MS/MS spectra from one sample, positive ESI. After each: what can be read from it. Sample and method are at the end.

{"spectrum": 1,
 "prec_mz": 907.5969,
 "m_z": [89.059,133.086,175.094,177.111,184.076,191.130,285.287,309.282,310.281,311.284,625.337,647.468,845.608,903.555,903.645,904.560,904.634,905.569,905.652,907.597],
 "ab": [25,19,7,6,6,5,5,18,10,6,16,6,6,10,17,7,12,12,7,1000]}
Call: By mass alone: 133.086 C6H13O3+, 89.059 C4H9O2+. Observed at 427 s.

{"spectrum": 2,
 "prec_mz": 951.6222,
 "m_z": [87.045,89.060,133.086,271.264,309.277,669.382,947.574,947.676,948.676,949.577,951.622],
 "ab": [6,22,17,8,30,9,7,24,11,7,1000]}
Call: By mass alone: 133.086 C6H13O3+, 89.060 C4H9O2+. Observed at 427 s.

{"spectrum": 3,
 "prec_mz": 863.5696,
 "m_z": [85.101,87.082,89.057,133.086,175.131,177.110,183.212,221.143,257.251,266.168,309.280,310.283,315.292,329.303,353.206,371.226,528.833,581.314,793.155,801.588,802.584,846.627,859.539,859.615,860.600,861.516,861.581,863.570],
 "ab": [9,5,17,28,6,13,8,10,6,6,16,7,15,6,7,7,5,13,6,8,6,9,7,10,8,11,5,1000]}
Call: By mass alone: 133.086 C6H13O3+, 85.101 C6H13+. Observed at 427 s.

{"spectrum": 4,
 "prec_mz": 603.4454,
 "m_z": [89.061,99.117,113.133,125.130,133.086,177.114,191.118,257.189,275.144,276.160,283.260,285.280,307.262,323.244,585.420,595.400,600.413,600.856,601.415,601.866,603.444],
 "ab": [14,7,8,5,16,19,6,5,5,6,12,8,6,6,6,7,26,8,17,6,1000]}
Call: Ion formula probably C31H64NaO9+. Another ion of the same compound would help confirm this. Observed at 430 s.

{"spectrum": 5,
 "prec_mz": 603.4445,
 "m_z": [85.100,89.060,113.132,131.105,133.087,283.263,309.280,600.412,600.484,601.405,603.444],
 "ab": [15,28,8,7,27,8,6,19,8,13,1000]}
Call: Ion formula probably C31H64NaO9+. Another ion of the same compound would help confirm this. Observed at 431 s.

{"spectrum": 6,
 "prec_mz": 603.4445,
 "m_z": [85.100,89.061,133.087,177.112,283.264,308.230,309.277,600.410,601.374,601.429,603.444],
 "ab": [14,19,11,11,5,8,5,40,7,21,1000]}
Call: Ion formula probably C31H64NaO9+. Another ion of the same compound would help confirm this. Observed at 431 s.

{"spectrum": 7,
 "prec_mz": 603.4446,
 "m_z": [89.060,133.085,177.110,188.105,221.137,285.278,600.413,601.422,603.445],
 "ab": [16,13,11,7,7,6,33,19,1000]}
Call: Ion formula probably C31H64NaO9+. Another ion of the same compound would help confirm this. Observed at 432 s.

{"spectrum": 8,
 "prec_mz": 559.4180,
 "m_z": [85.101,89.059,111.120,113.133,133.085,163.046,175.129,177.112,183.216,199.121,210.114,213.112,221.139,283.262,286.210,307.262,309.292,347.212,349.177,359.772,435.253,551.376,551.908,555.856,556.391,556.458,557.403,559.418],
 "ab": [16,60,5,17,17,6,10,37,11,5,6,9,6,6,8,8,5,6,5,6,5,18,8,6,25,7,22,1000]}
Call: Ion C29H60NaO8+, likely [M+Na]+ of C29H60O8; structure open. This scan alone may not settle the call. Observed at 432 s.
Assigned peaks: 85.101 = C6H13+; 213.112 = C11H17O4+; 283.262 = C18H35O2+; 307.262 = C20H35O2+; 559.418 = precursor
Possible structures for C29H60O8 [M+Na]+ (probability): CCCCCCCCCCCCCCCOCCOCCOCCOCCOCCOCCOCCO (0.08); CCCCCCCCCCCCOCCOCCOCCOCCOCCCCCOCCOCCO (0.06); not listed (0.86)

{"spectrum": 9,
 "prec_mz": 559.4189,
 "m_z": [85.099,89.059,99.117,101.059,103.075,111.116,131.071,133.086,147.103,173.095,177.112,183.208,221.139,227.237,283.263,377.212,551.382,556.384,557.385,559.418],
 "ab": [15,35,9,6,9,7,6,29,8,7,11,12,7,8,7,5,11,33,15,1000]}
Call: Ion C29H60NaO8+, likely [M+Na]+ of C29H60O8; structure open. This scan alone may not settle the call. Observed at 433 s.
Assigned peaks: 99.117 = C7H15+; 101.059 = C5H9O2+; 103.075 = C5H11O2+; 111.116 = C8H15+; 173.095 = C12H13O+; 227.237 = C15H31O+; 283.263 = C18H35O2+; 377.212 = C16H34NaO8+; 559.418 = precursor
Possible structures for C29H60O8 [M+Na]+ (probability): CCCCCCCCCCCCCCCOCCOCCOCCOCCOCCOCCOCCO (0.08); CCCCCCCCCCCCOCCOCCOCCOCCOCCCCCOCCOCCO (0.06); not listed (0.86)

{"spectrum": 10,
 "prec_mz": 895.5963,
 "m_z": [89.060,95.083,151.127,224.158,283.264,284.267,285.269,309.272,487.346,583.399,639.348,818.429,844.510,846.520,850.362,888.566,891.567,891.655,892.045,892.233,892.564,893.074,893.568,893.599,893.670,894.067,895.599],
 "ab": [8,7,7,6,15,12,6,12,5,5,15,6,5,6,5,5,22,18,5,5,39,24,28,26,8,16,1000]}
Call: Ion formula probably C44H88NaO16+. Another ion of the same compound would help confirm this. Observed at 434 s.

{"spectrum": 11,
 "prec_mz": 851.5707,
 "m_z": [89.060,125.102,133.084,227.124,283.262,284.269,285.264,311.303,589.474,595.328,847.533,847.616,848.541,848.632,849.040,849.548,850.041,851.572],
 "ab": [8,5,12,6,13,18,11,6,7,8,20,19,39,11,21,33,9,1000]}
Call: Ion formula probably C42H84NaO15+. Another ion of the same compound would help confirm this. Observed at 434 s.

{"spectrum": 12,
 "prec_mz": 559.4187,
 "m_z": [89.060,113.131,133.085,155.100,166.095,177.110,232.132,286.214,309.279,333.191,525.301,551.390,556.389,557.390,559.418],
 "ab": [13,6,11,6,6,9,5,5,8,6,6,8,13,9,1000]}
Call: Ion formula probably C29H60NaO8+. This scan alone may not settle the call. Observed at 435 s.

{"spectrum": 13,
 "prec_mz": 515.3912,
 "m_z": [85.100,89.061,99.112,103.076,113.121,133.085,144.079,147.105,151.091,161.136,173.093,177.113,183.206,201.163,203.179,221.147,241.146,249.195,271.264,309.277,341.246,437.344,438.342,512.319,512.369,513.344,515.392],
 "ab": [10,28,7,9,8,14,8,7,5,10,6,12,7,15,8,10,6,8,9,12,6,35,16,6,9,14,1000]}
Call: Ion formula probably C27H56NaO7+. This scan alone may not settle the call. Observed at 437 s.

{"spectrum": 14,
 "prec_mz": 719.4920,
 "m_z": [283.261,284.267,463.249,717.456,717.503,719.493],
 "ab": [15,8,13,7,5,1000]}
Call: Ion C36H72NaO12+, likely [M+Na]+ of C36H72O12; structure open. This scan alone may not settle the call. Observed at 438 s.
Assigned peaks: 283.261 = C18H35O2+; 463.249 = C20H40NaO10+; 719.493 = precursor
Possible structures for C36H72O12 [M+Na]+ (probability): CCCCCCCCCCCCCCCC(=O)OCCOCCOCCOCCOCCOCCOCCOCCOCCOCCO (0.38); not listed (0.62)

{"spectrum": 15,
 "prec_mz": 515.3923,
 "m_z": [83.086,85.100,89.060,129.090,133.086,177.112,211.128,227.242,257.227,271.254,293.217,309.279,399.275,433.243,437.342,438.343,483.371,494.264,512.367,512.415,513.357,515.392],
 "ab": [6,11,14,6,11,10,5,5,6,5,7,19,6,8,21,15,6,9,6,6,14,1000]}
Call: Ion formula probably C27H56NaO7+. This scan alone may not settle the call. Observed at 438 s.
